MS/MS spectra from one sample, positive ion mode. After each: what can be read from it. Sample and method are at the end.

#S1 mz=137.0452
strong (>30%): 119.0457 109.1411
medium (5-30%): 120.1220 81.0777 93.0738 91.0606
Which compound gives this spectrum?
Ion formula probably C5H5N4O+. This scan alone may not settle the call. Much of the strong signal is not assigned to this ion. Elutes at 3.9 min.

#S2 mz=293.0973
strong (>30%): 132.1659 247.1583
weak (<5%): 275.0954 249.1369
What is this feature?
Likely metal adduct ion. This scan alone may not settle the call. Elutes at 3.8 min.

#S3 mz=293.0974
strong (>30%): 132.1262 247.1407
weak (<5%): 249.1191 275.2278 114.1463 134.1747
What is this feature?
Ion formula probably C10H17N2O8+. This ion alone may not settle the call. Elutes at 4.0 min.

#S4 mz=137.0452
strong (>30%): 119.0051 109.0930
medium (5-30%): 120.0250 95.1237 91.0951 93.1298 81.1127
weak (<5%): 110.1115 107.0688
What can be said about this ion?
Ion formula probably C5H5N4O+. This scan alone may not settle the call. Much of the strong signal is not assigned to this ion. Elutes at 3.8 min.

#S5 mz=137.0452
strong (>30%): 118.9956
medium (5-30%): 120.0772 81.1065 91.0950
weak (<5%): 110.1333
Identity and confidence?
Ion formula probably C5H5N4O+. This scan alone may not settle the call. Much of the strong signal is not assigned to this ion. Elutes at 3.8 min.

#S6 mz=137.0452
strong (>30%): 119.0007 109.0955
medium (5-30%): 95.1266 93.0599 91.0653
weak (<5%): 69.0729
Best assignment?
Ion formula probably C4H9O5+. This scan alone may not settle the call. Much of the strong signal is not assigned to this ion. Elutes at 3.9 min.

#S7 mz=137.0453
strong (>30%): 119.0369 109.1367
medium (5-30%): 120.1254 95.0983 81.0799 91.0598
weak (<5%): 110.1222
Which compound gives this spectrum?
Ion formula probably C5H5N4O+. This scan alone may not settle the call. Elutes at 3.9 min.

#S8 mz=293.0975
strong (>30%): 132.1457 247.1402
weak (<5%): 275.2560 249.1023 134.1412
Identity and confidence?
Ion formula probably C10H17N2O8+. This ion alone may not settle the call. Much of the strong signal is not assigned to this ion. Elutes at 3.8 min.

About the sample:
Source: Homo sapiens
Instrument: LTQ Orbitrap Velos (Thermo Scientific)
Preparation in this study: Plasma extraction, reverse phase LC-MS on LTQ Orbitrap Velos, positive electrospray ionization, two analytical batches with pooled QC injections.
Run details: material: maternal plasma
Project: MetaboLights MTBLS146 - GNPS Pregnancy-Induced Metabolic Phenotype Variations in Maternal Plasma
